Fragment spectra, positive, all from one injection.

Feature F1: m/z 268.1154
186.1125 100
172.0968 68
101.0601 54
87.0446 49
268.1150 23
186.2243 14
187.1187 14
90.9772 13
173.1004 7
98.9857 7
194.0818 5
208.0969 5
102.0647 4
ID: C11H19NNaO5+; most likely C11H19NO5 as [M+Na]+. No structure assigned. This ion alone may not settle the call. Estimated probability 0.85. Elutes at 422 s.
Peak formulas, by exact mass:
268.1150 C11H19NNaO5+ (precursor)
208.0969 C11H14NO3+ (H5NaO2 lost)
194.0818 C10H12NO3+ (CH7NaO2 lost)
186.1125 C9H16NO3+ (C2H3NaO2 lost)
172.0968 C8H14NO3+ (C3H5NaO2 lost)
101.0601 C5H9O2+
87.0446 C4H7O2+

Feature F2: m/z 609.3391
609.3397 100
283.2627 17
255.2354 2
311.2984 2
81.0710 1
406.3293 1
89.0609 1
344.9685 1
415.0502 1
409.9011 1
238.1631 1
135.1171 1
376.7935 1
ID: Ion formula probably C34H50NaO8+. A better scan would help confirm this. Elutes at 422 s.

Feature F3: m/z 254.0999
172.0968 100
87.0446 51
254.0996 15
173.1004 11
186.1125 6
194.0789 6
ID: Tentatively 2-[acetyl(2-acetyloxyethyl)amino]ethyl acetate, CC(=O)OCCN(CCOC(C)=O)C(C)=O (C10H17NO5, [M+Na]+). Estimated probability 0.65. Elutes at 423 s.
Peak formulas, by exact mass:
254.0996 C10H17NNaO5+ (precursor)
194.0789 C8H13NNaO3+ (C2H4O2 lost)
186.1125 C9H16NO3+ (CHNaO2 lost)
172.0968 C8H14NO3+ (C2H3NaO2 lost)
87.0446 C4H7O2+
Possible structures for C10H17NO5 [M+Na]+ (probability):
2-[acetyl(2-acetyloxyethyl)amino]ethyl acetate, CC(=O)OCCN(CCOC(C)=O)C(C)=O, p=0.65
something else, p=0.35

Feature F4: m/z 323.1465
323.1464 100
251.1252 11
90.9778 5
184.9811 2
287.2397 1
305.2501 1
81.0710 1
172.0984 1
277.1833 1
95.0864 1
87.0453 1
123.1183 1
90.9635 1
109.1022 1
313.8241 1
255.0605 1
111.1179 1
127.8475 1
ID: C15H24NaO6+; most likely C15H24O6 as [M+Na]+. No structure assigned. Elutes at 423 s.

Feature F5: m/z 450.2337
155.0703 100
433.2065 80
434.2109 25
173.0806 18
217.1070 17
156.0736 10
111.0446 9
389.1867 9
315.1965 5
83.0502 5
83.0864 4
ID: [M+NH4]+ of C20H32O10, probably 1,4,7,14,17,20-hexaoxacyclohexacosane-8,13,21,26-tetrone, O=C1CCCCC(=O)OCCOCCOC(=O)CCCCC(=O)OCCOCCO1. Estimated probability 0.74. Elutes at 423 s.
Peak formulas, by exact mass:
433.2065 C20H33O10+ (NH3 lost)
217.1070 C10H17O5+
173.0806 C8H13O4+
155.0703 C8H11O3+
111.0446 C6H7O2+
83.0864 C6H11+
83.0502 C5H7O+
Possible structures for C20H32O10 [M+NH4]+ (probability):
1,4,7,14,17,20-hexaoxacyclohexacosane-8,13,21,26-tetrone, O=C1CCCCC(=O)OCCOCCOC(=O)CCCCC(=O)OCCOCCO1, p=0.74
something else, p=0.26

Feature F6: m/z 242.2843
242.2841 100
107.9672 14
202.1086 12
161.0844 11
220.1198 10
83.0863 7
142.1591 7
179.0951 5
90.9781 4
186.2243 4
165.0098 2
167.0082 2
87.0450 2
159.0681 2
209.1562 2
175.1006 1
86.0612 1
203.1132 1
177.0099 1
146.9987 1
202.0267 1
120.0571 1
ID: Ion formula probably C16H36N+. Elutes at 425 s.

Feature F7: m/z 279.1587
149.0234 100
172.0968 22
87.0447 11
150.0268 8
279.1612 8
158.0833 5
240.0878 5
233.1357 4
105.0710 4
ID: C16H23O4+; most likely C16H22O4 as [M+H]+. No structure assigned. Estimated probability 0.75. Elutes at 425 s.
Peak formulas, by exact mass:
279.1612 C16H23O4+ (precursor)
149.0234 C8H5O3+
105.0710 C8H9+
87.0447 C4H7O2+
Possible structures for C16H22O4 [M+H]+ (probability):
Dibutyl phthalate, CCCCOC(=O)c1ccccc1C(=O)OCCCC, p=0.26
Diisobutyl phthalate, CC(C)COC(=O)c1ccccc1C(=O)OCC(C)C, p=0.03
something else, p=0.71

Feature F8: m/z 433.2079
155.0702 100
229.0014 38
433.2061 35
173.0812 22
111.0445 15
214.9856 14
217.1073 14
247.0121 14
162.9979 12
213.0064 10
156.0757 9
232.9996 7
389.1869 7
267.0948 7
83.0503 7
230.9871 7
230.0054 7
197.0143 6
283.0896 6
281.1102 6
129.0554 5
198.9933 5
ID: Tentatively 1,4,7,14,17,20-hexaoxacyclohexacosane-8,13,21,26-tetrone, O=C1CCCCC(=O)OCCOCCOC(=O)CCCCC(=O)OCCOCCO1 (C20H32O10, [M+H]+). A better scan would help confirm this. Estimated probability 0.58. Elutes at 426 s.
Peak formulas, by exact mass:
433.2061 C20H33O10+ (precursor)
217.1073 C10H17O5+
173.0812 C8H13O4+
155.0702 C8H11O3+
129.0554 C6H9O3+
111.0445 C6H7O2+
83.0503 C5H7O+
Possible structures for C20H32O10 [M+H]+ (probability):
1,4,7,14,17,20-hexaoxacyclohexacosane-8,13,21,26-tetrone, O=C1CCCCC(=O)OCCOCCOC(=O)CCCCC(=O)OCCOCCO1, p=0.58
something else, p=0.42

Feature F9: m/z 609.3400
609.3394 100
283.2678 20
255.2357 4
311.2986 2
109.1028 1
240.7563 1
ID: Ion formula probably C34H50NaO8+. A better scan would help confirm this. Elutes at 428 s.

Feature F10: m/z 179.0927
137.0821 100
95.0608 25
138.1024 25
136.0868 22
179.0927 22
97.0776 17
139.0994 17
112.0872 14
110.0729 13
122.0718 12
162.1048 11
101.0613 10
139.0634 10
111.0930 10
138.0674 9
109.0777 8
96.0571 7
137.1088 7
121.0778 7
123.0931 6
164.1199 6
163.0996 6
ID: Ion formula probably C8H11N4O+. This spectrum alone may not be enough to confirm it. Estimated probability 0.73. Elutes at 429 s.
Peak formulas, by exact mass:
179.0927 C8H11N4O+ (precursor)
138.0674 C6H8N3O+ (C2H3N lost)
137.0821 C6H9N4+ (C2H2O lost)
136.0868 C7H10N3+ (HNCO lost)
123.0931 C7H11N2+ (CN2O lost)
122.0718 C6H8N3+ (C2H3NO lost)
112.0872 C5H10N3+ (C3HNO lost)
111.0930 C6H11N2+ (C2N2O lost)
95.0608 C5H7N2+ (C3H4N2O lost)

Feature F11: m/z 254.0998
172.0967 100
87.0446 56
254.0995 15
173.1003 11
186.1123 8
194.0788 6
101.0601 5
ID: Tentatively 2-[acetyl(2-acetyloxyethyl)amino]ethyl acetate, CC(=O)OCCN(CCOC(C)=O)C(C)=O (C10H17NO5, [M+Na]+). Class: Carboxylic acids and derivatives. Estimated probability 0.65. Elutes at 429 s.
Peak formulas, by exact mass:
254.0995 C10H17NNaO5+ (precursor)
194.0788 C8H13NNaO3+ (C2H4O2 lost)
186.1123 C9H16NO3+ (CHNaO2 lost)
172.0967 C8H14NO3+ (C2H3NaO2 lost)
101.0601 C5H9O2+
87.0446 C4H7O2+
Possible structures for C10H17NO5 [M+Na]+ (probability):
2-[acetyl(2-acetyloxyethyl)amino]ethyl acetate, CC(=O)OCCN(CCOC(C)=O)C(C)=O, p=0.65
something else, p=0.35

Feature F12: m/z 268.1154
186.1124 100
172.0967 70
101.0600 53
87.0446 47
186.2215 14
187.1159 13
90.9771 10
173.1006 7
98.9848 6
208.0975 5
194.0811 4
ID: C11H19NNaO5+; most likely C11H19NO5 as [M+Na]+. No structure assigned. This ion alone may not settle the call. Estimated probability 0.83. Elutes at 429 s.
Peak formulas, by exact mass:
208.0975 C11H14NO3+ (H5NaO2 lost)
194.0811 C10H12NO3+ (CH7NaO2 lost)
186.1124 C9H16NO3+ (C2H3NaO2 lost)
172.0967 C8H14NO3+ (C3H5NaO2 lost)
101.0600 C5H9O2+
87.0446 C4H7O2+

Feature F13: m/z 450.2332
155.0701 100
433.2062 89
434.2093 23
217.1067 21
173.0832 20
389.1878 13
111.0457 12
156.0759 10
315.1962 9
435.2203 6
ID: Ion formula probably C20H36NO10+. This ion alone may not settle the call. Elutes at 429 s.

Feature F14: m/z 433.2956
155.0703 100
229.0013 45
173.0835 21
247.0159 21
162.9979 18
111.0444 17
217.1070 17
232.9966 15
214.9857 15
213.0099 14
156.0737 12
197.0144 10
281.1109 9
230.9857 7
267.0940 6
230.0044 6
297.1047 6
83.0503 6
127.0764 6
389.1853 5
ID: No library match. Formula: undetermined. Fragments with one fitting formula: 127.0764 C7H11O2+, 111.0444 C6H7O2+. Elutes at 431 s.

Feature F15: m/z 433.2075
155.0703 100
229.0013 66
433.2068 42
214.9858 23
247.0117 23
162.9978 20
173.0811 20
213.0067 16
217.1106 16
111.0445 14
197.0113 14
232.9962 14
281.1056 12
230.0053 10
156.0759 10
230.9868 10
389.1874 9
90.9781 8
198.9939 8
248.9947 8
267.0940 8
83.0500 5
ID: Ion formula probably C20H33O10+. A better scan would help confirm this. Much of the strong signal is not assigned to this ion. Elutes at 432 s.

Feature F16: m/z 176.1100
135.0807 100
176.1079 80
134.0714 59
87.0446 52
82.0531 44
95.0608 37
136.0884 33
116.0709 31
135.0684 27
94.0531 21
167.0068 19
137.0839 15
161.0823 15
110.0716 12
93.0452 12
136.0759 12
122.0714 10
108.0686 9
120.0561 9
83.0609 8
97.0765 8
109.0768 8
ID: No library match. Formula: undetermined. Elutes at 432 s.

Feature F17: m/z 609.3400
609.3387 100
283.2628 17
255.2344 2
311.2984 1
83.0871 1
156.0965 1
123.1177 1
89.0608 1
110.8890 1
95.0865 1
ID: Ion formula probably C34H50NaO8+. A better scan would help confirm this. Elutes at 435 s.

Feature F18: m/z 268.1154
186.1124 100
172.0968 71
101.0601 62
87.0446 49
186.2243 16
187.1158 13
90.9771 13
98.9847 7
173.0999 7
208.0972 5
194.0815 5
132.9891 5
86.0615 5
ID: C11H19NNaO5+; most likely C11H19NO5 as [M+Na]+. No structure assigned. This ion alone may not settle the call. Estimated probability 0.85. Elutes at 435 s.
Peak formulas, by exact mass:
208.0972 C11H14NO3+ (H5NaO2 lost)
194.0815 C10H12NO3+ (CH7NaO2 lost)
186.1124 C9H16NO3+ (C2H3NaO2 lost)
172.0968 C8H14NO3+ (C3H5NaO2 lost)
101.0601 C5H9O2+
87.0446 C4H7O2+

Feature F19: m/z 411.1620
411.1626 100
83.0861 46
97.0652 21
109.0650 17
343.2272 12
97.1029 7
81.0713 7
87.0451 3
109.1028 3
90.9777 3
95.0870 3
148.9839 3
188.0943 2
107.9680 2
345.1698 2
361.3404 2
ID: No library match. Ranked ion formulas (unconfirmed): C24H27O4S+ 0.21. Fragments with one fitting formula: 109.0650 C7H9O+, 97.0652 C6H9O+, 87.0451 C4H7O2+, 83.0861 C6H11+. Elutes at 436 s.

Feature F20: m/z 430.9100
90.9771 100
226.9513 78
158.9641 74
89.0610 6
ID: Likely inorganic or metal-containing ion. Estimated probability 0.80. Elutes at 438 s.

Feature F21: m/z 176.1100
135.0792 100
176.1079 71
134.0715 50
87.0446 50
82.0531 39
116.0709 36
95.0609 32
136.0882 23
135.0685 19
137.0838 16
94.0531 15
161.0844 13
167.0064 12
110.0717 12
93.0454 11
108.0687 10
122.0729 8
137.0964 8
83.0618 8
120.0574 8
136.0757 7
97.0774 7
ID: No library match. Formula: undetermined. Elutes at 438 s.

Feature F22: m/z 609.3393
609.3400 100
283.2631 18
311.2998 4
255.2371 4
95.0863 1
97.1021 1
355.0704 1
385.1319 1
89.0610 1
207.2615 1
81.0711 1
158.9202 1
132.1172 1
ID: Ion formula probably C34H50NaO8+. A better scan would help confirm this. Estimated probability 0.69. Elutes at 440 s.
Peak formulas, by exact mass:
609.3400 C34H50NaO8+ (precursor)
283.2631 C18H35O2+
97.1021 C7H13+
95.0863 C7H11+
81.0711 C6H9+

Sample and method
Source: Zea mays
Instrument: Q-Exactive
Run details: method: Q-Exactive LC-MS/MS
Study: 3D-Maize I
MassIVE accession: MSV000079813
